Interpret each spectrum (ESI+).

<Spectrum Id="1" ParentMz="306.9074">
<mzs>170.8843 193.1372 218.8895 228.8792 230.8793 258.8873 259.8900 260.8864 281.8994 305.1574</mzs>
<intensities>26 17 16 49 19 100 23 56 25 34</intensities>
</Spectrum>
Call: Likely inorganic or metal-containing ion. Elutes at 10.2 min.

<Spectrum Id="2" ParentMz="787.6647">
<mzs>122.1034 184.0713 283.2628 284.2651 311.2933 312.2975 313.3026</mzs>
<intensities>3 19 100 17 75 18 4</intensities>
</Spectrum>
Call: Tentative composition C46H91O9+. Elutes at 11.9 min.

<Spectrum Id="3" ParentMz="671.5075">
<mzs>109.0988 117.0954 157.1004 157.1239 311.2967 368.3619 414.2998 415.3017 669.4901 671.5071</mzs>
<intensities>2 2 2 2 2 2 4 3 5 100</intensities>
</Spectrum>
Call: Low-mass fragments fit 157.1004 C12H13+. Formula: undetermined. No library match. Elutes at 8.5 min.

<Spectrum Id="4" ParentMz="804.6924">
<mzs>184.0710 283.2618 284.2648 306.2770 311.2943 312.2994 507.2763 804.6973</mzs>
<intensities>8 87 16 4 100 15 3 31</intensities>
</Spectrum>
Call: Tentative composition C46H94NO9+. Elutes at 12.0 min.

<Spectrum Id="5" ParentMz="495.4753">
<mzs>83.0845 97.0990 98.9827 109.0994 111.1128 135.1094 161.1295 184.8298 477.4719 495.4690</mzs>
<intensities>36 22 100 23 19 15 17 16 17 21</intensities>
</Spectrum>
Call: Low-mass fragments fit 83.0845 C6H11+. Formula: undetermined. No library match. Elutes at 9.2 min.

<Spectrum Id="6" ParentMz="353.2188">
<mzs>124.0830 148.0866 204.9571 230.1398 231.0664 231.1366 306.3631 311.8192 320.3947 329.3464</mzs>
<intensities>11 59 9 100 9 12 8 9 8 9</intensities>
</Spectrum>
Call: Candidate ion formulas, none certain: C17H29N4O4+ (35% of fragment height). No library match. Elutes at 10.2 min.

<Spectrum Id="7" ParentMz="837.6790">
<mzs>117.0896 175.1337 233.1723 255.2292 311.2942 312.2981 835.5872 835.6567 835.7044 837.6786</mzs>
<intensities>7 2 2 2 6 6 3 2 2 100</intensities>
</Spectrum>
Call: Formula: undetermined. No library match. Elutes at 8.6 min.

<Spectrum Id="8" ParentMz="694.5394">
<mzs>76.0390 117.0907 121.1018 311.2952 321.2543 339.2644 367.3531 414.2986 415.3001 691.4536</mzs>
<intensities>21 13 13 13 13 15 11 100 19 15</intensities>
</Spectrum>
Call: Tentative composition C44H72NO5+. Elutes at 8.6 min.
Peak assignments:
- m/z 117.0907 C6H13O2+
- m/z 414.2986 C26H40NO3+

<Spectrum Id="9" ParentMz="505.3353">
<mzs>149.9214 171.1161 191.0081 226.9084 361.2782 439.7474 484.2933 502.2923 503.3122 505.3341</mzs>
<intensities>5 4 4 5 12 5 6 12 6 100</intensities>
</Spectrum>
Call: Low-mass fragments fit 171.1161 C13H15+. Formula: undetermined. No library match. Elutes at 11.5 min.

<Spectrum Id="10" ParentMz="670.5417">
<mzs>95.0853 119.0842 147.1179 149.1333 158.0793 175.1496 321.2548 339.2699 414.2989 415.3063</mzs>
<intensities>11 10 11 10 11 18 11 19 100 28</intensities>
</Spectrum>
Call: Low-mass fragments fit 119.0842 C9H11+, 95.0853 C7H11+. Formula: undetermined. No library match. Elutes at 9.0 min.

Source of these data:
Organism: Homo sapiens
Mass spectrometer: maXis
Study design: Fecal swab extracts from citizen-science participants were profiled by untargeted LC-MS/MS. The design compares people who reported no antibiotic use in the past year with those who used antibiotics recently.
Material: feces (swab extract)
Extract: 90% ethanol
Method: RP C18 LC-MS/MS positive, maXis qTOF
Dataset: AMG 500 antibiotics 09222016
MassIVE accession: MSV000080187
